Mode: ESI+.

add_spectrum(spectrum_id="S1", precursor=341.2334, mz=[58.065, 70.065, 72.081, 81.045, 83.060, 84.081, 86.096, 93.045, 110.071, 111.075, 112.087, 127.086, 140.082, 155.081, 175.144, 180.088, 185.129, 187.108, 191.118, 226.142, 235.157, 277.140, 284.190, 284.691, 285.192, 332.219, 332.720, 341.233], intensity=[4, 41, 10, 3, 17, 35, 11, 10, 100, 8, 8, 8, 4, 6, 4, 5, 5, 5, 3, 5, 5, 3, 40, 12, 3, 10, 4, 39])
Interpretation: Low-mass fragments fit 127.086 C6H11N2O+, 112.087 C5H10N3+, 110.071 C5H8N3+, 93.045 C5H5N2+, 86.096 C5H12N+, 84.081 C5H10N+, 83.060 C4H7N2+, 72.081 C4H10N+, 70.065 C4H8N+. Often a marker: 110.071 (histidine immonium), 84.081 (lysine or pipecolate immonium), 70.065 (proline immonium); isomers are possible. No confident formula. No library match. Observed at 69 s.

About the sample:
Source: Mus musculus
Mass spectrometer: Q Exactive
Sample metadata: extract: 70% methanol; material: duodenum; genotype: wild type
Project: BAAT knockout mouse metabolome
